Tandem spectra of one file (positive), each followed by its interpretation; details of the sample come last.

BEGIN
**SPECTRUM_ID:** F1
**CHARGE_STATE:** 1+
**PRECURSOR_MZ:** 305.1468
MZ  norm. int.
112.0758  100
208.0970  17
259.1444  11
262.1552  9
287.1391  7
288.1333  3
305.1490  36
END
Small ions: 112.0758 C6H10NO+. Ranked ion formulas (unconfirmed): C14H22N2NaO4+ (score 0.10, explains 59%). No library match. tR 2.1 min.

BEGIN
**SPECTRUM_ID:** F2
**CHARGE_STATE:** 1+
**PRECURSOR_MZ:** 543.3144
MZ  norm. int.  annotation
129.1023  57
199.1078  37  C9H15N2O3+
215.1393  62  C10H19N2O3+
229.1550  100  C11H21N2O3+
295.1410  34  C13H19N4O4+
330.2025  61  C15H28N3O5+
356.1281  77
369.2133  39  C17H29N4O5+
394.2088  46  C18H28N5O5+
426.2345  38  C19H32N5O6+
END
Ion C24H43N6O8+, likely [M+H]+ of C24H42N6O8; structure open. This scan alone may not settle the call. Confidence 0.89. tR 2.3 min.

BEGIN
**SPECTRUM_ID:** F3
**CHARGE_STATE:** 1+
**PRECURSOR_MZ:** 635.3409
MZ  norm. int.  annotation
211.1442  9  C11H19N2O2+
217.1184  24
217.1337  22  C13H17N2O+
245.1286  19  C14H17N2O2+
259.0749  6  C18H11O2+
277.0855  8  C18H13O3+
296.1607  13  C14H22N3O4+
314.1712  100  C14H24N3O5+
315.1746  9
360.1920  6  C19H26N3O4+
END
Ion C30H47N6O9+, likely [M+H]+ of C30H46N6O9; structure open. Confidence 0.75. tR 2.6 min.
Possible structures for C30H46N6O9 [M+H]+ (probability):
- CC(C)CC(NC(=O)C1CCCN1C(=O)C1CCC(=O)N1)C(=O)N1CCCC1C(=O)N1CCCC1C(=O)NC(C(=O)O)C(C)O (in silico), p=0.10
- CCC(C)C(NC(=O)C1CCCN1C(=O)C1CCC(=O)N1)C(=O)N1CCCC1C(=O)N1CCCC1C(=O)NC(C(=O)O)C(C)O (in silico), p=0.03
- not listed, p=0.87

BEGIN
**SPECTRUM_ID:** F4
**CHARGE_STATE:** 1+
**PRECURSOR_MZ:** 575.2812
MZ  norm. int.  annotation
120.0808  27  C8H10N+
129.1023  13
217.1338  100  C13H17N2O+
226.1188  37  C10H16N3O3+
245.1134  28
245.1285  60  C14H17N2O2+
331.1613  56  C13H23N4O6+
428.2143  89  C18H30N5O7+
429.2175  9
575.2799  23  C27H39N6O8+ (precursor)
END
Likely NC(=O)CCC(NC(=O)C1CCCN1C(=O)C1CCCN1C(=O)C(N)Cc1ccccc1)C(=O)NC(CO)C(=O)O or a close isomer (C27H38N6O8, [M+H]+). Confidence 0.75. tR 2.3 min.
Possible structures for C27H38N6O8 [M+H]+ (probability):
- NC(=O)CCC(NC(=O)C1CCCN1C(=O)C1CCCN1C(=O)C(N)Cc1ccccc1)C(=O)NC(CO)C(=O)O, p=0.75
- not listed, p=0.25

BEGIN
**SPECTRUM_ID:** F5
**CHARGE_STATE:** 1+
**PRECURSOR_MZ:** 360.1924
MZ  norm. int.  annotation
116.0707  19  C5H10NO2+
120.0809  13  C8H10N+
201.1236  8  C9H17N2O3+
213.1236  19  C10H17N2O3+
217.1338  100  C13H17N2O+
218.1372  7
245.1287  36  C14H17N2O2+
247.1290  12
263.1393  56  C14H19N2O3+
360.1920  25  C19H26N3O4+ (precursor)
END
Likely Phe-Pro-Pro, NC(Cc1ccccc1)C(=O)N1CCCC1C(=O)N1CCCC1C(=O)O or a close isomer (C19H25N3O4, [M+H]+). Likely class: Polypeptides. Confidence 0.72. tR 2.2 min.
Possible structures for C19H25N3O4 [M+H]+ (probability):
- Phe-Pro-Pro, NC(Cc1ccccc1)C(=O)N1CCCC1C(=O)N1CCCC1C(=O)O, p=0.72
- Pro-Phe-Pro, O=C(NC(Cc1ccccc1)C(=O)N1CCCC1C(=O)O)C1CCCN1, p=0.06
- not listed, p=0.22

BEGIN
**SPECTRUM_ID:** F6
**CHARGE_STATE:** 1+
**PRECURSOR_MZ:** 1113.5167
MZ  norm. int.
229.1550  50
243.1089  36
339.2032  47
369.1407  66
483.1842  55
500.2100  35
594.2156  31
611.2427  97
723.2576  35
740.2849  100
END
Formula: undetermined. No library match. tR 2.2 min.

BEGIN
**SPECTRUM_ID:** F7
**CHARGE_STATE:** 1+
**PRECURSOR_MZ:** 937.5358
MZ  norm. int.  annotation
197.1285  46  C10H17N2O2+
213.1235  91  C10H17N2O3+
230.1137  43
296.1971  88  C15H26N3O3+
395.2656  64
397.2451  38
496.3145  41
608.3406  58
707.4091  100
725.4200  47
END
Ion formula probably C43H73N10O13+. Confidence 0.56. tR 2.7 min.

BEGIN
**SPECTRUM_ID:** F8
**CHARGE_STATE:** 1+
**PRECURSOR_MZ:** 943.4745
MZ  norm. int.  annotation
155.0817  14  C7H11N2O2+
284.1242  92
369.2136  34
397.2084  100
468.2824  19
496.2771  54
610.3195  14
625.3203  36
730.3619  90
731.3671  17
END
Ion formula probably C40H67N10O16+. Confidence 0.55. tR 2.5 min.

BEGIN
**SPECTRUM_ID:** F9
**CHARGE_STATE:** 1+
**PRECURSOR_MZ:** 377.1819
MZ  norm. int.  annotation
120.0809  18  C8H10N+
184.1082  24  C8H14N3O2+
188.0708  20  C11H10NO2+
195.0766  15  C9H11N2O3+
263.1393  72  C14H19N2O3+
301.1185  96  C16H17N2O4+
342.1451  20  C18H20N3O4+
343.1292  100
359.1719  17  C18H23N4O4+
360.1558  18  C18H22N3O5+
END
Ion formula C18H25N4O5+; adduct and structure open. Confidence 1.00. tR 2.0 min.

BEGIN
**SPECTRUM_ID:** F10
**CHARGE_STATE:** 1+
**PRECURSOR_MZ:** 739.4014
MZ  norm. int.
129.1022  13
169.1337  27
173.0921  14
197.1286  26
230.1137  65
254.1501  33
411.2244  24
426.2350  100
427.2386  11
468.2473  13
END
Small ions: 173.0921 C7H13N2O3+, 169.1337 C9H17N2O+. Formula: undetermined. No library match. tR 2.5 min.

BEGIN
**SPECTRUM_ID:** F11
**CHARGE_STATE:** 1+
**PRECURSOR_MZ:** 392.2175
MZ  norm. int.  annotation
120.0809  15  C8H10N+
136.0759  16  C8H10NO+
166.0864  8  C9H12NO2+
229.1549  100  C11H21N2O3+
233.1287  26  C13H17N2O2+
261.1237  13  C14H17N2O3+
311.0689  36
329.0797  40
352.0957  36
392.2185  11  C20H30N3O5+ (precursor)
END
[M+H]+ of C20H29N3O5; a weak lead is Tyr-Pro-Ile, CCC(C)C(NC(=O)C1CCCN1C(=O)C(N)Cc1ccc(O)cc1)C(=O)O or something close to it. Confidence 0.51. tR 2.4 min.

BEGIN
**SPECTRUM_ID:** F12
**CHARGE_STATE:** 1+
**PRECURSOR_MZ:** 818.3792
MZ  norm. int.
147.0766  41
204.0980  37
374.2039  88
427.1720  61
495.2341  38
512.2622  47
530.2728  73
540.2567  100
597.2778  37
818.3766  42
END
Small ions: 147.0766 C5H11N2O3+. Formula: undetermined. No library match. tR 2.7 min.

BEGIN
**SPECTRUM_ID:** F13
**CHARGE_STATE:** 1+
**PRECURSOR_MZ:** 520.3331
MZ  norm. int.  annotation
102.0549  7
110.0714  6
116.0706  9
120.0807  7
129.1022  11
131.0704  6  C6H11O3+
133.0860  100  C6H13O3+
177.1124  27  C8H17O4+
213.1234  6
263.1392  12
END
Likely undecaethylene glycol, OCCOCCOCCOCCOCCOCCOCCOCCOCCOCCOCCO or a close isomer (C22H46O12, [M+NH4]+). Confidence 0.75. tR 2.7 min.
Possible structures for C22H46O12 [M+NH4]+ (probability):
- undecaethylene glycol, OCCOCCOCCOCCOCCOCCOCCOCCOCCOCCOCCO, p=0.37
- not listed, p=0.63

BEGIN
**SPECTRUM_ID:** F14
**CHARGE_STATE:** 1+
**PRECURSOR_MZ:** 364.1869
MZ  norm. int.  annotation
120.0809  15  C8H10N+
129.1023  6
166.0865  12  C9H12NO2+
171.1130  44  C8H15N2O2+
199.1079  32  C9H15N2O3+
217.1188  17  C9H17N2O4+
217.1338  6  C13H17N2O+
263.1393  100  C14H19N2O3+
264.1431  8
364.1864  19  C18H26N3O5+ (precursor)
END
Likely Thr-Pro-Phe, CC(O)C(N)C(=O)N1CCCC1C(=O)NC(Cc1ccccc1)C(=O)O or a close isomer (C18H25N3O5, [M+H]+). Confidence 0.75. tR 2.1 min.
Possible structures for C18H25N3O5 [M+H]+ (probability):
- Thr-Pro-Phe, CC(O)C(N)C(=O)N1CCCC1C(=O)NC(Cc1ccccc1)C(=O)O, p=0.75
- not listed, p=0.25

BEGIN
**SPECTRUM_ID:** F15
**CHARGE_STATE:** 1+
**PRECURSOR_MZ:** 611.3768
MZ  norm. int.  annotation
169.1337  34  C9H17N2O+
197.1286  58  C10H17N2O2+
215.1393  100  C10H19N2O3+
280.1657  32  C14H22N3O3+
298.1764  73  C14H24N3O4+
316.1870  49  C14H26N3O5+
369.2501  26
379.2343  45
397.2449  98  C19H33N4O5+
611.3775  32  C29H51N6O8+ (precursor)
END
Ion formula probably C29H51N6O8+. Confidence 0.63. tR 2.4 min.

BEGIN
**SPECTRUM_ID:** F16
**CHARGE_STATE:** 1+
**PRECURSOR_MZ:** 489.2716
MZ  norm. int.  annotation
116.0707  49  C5H10NO2+
136.0758  100  C8H10NO+
183.1494  52  C10H19N2O+
211.1443  96  C11H19N2O2+
233.1286  73  C13H17N2O2+
261.1236  82  C14H17N2O3+
263.1392  30  C14H19N2O3+
279.1342  52  C14H19N2O4+
326.2076  33  C16H28N3O4+
374.2078  35  C20H28N3O4+
END
[M+H]+ of C25H36N4O6; a weak lead is CC(C)CC(N)C(=O)N1CCCC1C(=O)NC(Cc1ccc(O)cc1)C(=O)N1CCCC1C(=O)O or something close to it. Confidence 0.52. tR 2.6 min.
Possible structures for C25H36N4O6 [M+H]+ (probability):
- CC(C)CC(N)C(=O)N1CCCC1C(=O)NC(Cc1ccc(O)cc1)C(=O)N1CCCC1C(=O)O, p=0.34
- CCC(C)C(N)C(=O)N1CCCC1C(=O)NC(Cc1ccc(O)cc1)C(=O)N1CCCC1C(=O)O (in silico), p=0.06
- not listed, p=0.60

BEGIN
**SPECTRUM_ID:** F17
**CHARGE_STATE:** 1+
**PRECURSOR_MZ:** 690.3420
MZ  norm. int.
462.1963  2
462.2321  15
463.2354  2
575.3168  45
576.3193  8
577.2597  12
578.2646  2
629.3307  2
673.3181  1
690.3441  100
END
Ion formula probably C30H49N7NaO10+. Confidence 0.58. tR 2.9 min.

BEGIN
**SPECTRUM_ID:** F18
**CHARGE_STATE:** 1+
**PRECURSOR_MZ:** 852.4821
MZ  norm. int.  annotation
169.1338  10  C9H17N2O+
173.0921  10  C7H13N2O3+
197.1285  10  C10H17N2O2+
230.1137  45
254.1502  12  C12H20N3O3+
328.1871  36
339.1667  8
399.2607  12
426.2351  100
427.2376  8
END
Ion formula probably C39H66N9O12+. Confidence 0.53. tR 2.8 min.

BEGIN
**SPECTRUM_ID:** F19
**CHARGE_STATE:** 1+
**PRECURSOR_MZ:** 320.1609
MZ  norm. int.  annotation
120.0808  13  C8H10N+
127.0867  100  C6H11N2O+
155.0816  60  C7H11N2O2+
166.0864  6  C9H12NO2+
188.0706  12  C11H10NO2+
205.0974  5  C11H13N2O2+
263.1392  23  C14H19N2O3+
274.1191  6  C14H16N3O3+
303.1339  5  C16H19N2O4+
320.1606  6  C16H22N3O4+ (precursor)
END
Likely Gly-Pro-Phe, NCC(=O)N1CCCC1C(=O)NC(Cc1ccccc1)C(=O)O or a close isomer (C16H21N3O4, [M+H]+). Likely class: Polypeptides. Confidence 0.73. tR 2.0 min.
Possible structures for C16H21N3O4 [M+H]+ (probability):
- Gly-Pro-Phe, NCC(=O)N1CCCC1C(=O)NC(Cc1ccccc1)C(=O)O, p=0.73
- not listed, p=0.27

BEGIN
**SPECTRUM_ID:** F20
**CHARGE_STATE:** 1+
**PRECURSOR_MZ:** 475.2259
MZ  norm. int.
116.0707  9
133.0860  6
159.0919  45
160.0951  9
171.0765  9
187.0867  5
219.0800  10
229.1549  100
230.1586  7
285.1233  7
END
Small ions: 171.0765 C7H11N2O3+, 159.0919 C10H11N2+, 133.0860 C6H13O3+, 116.0707 C5H10NO2+. Ranked ion formulas (unconfirmed): C25H35N2O5S+ (score 0.21, explains 95%). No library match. tR 2.6 min.

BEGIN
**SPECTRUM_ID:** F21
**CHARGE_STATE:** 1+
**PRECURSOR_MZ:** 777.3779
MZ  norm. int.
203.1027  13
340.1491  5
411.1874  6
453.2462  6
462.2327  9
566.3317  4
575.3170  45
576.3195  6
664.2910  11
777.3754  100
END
Formula: undetermined. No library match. tR 2.9 min.

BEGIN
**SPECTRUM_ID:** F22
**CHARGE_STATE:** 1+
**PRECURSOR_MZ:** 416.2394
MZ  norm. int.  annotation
128.1071  100  C7H14NO+
129.1103  3
132.1020  44  C6H14NO2+
156.1021  30  C8H14NO2+
174.1127  48  C8H16NO3+
197.1286  54  C10H17N2O2+
225.1237  8  C11H17N2O3+
243.1342  71  C11H19N2O4+
244.1379  5
END
Ion C19H34N3O7+, likely [M+H]+ of C19H33N3O7; structure open. Confidence 0.80. tR 2.1 min.

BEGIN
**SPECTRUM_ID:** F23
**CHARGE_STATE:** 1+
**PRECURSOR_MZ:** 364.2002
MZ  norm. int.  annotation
112.0870  5  C5H10N3+
120.0809  11  C8H10N+
129.1023  5
157.0975  7  C7H13N2O2+
166.0865  17  C9H12NO2+
182.0926  7  C8H12N3O2+
199.1191  15  C8H15N4O2+
217.1184  21  C9H17N2O4+
217.1295  100  C8H17N4O3+
364.1987  72  C17H26N5O4+ (precursor)
END
[M+H]+ of C17H25N5O4; a weak lead is CC(=O)NC(CCCN=C(N)N)C(=O)NC(Cc1ccccc1)C(=O)O or something close to it. Confidence 0.52. tR 1.9 min.
Possible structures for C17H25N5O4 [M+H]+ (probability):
- CC(=O)NC(CCCN=C(N)N)C(=O)NC(Cc1ccccc1)C(=O)O, p=0.41
- not listed, p=0.59

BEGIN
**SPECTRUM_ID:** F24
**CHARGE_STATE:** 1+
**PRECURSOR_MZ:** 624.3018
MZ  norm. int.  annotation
116.0706  26  C5H10NO2+
120.0808  47  C8H10N+
127.0866  27  C6H11N2O+
155.0816  64  C7H11N2O2+
263.1392  27  C14H19N2O3+
274.1549  24  C15H20N3O2+
302.1501  100  C16H20N3O3+
303.1536  10
367.0814  9  C20H15O7+
417.2133  24  C21H29N4O5+
END
Ion formula probably C32H42N5O8+. Confidence 0.84. tR 2.6 min.

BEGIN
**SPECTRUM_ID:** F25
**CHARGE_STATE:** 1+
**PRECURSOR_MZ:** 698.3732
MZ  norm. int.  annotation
185.0922  19  C8H13N2O3+
213.0871  30
229.1549  100  C11H21N2O3+
298.1765  14
300.1193  67
316.1869  37
442.2297  27
470.2244  12  C20H32N5O8+
510.2563  19  C23H36N5O8+
528.2667  48  C23H38N5O9+
END
Ion formula probably C31H52N7O11+. Confidence 0.59. tR 2.9 min.

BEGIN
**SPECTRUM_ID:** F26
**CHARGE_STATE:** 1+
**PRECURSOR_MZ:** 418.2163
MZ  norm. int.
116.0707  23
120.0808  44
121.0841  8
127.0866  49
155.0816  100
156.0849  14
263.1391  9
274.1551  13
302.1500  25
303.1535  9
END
Ion C21H29N4O5+, likely [M+H]+ of C21H28N4O5; structure open. What was isolated is the M+1 isotope of that ion. Confidence 0.88. tR 2.6 min.

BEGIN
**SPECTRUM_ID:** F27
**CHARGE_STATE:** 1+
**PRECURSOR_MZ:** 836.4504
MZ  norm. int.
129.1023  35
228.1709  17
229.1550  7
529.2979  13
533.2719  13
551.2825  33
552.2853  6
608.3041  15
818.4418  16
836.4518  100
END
Losses from the precursor: H2O to 818.4418. Formula: undetermined. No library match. tR 2.7 min.

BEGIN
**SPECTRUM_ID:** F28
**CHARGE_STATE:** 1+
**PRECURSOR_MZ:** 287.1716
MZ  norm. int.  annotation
112.0870  7  C5H10N3+
128.0819  4  C5H10N3O+
156.0770  8  C6H10N3O2+
174.0875  24  C6H12N3O3+
181.1337  4  C10H17N2O+
227.1392  24  C11H19N2O3+
228.1234  7  C11H18NO4+
269.1287  31
269.1603  4  C12H21N4O3+
287.1716  100  C12H23N4O4+ (precursor)
END
Ion C12H23N4O4+, likely [M+H]+ of C12H22N4O4; structure open. Confidence 0.82. tR 2.1 min.

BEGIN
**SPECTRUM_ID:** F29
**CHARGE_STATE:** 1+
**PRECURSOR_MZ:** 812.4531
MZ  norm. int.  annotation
228.1346  34  C10H18N3O3+
230.1137  78
242.1500  49  C11H20N3O3+
243.1341  59
354.1661  47
356.2184  37
371.1927  100
466.2666  54
467.2477  30
484.2768  67
END
Ion C36H62N9O12+, likely [M+H]+ of C36H61N9O12; structure open. Confidence 0.72. tR 2.9 min.

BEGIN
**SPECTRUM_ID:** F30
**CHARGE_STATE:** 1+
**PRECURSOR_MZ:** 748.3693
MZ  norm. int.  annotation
129.1023  20
217.1339  27  C13H17N2O+
226.1552  25  C11H20N3O2+
244.1658  100  C11H22N3O3+
245.1287  14  C14H17N2O2+
261.0908  15
358.1435  8
488.2872  41
730.3607  13  C35H52N7O8S+
748.3707  37  C35H54N7O9S+ (precursor)
END
Likely CSCCC(NC(=O)C(N)CCC(=O)O)C(=O)N1CCCC1C(=O)NC(Cc1ccccc1)C(=O)N1CCCC1C(=O)NC(CCCCN)C(=O)O or a close isomer (C35H53N7O9S, [M+H]+). Likely class: Polypeptides. Confidence 0.76. tR 2.5 min.
Possible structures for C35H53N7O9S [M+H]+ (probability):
- CSCCC(NC(=O)C(N)CCC(=O)O)C(=O)N1CCCC1C(=O)NC(Cc1ccccc1)C(=O)N1CCCC1C(=O)NC(CCCCN)C(=O)O, p=0.76
- not listed, p=0.24

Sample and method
Organism or sample type: Streptomyces sp.
Mass spectrometer: Q Exactive
Study design: Culture extracts of about 100 Streptomyces strains grown on ISP-2 agar medium were profiled by untargeted LC-MS/MS to expand public MS/MS data on actinomycete natural products. The design is a survey of many strains, with no treatment comparison.
Time: 14 days
Medium: ISP-2 agar
Extract: methanol
Material: culture extract
Method: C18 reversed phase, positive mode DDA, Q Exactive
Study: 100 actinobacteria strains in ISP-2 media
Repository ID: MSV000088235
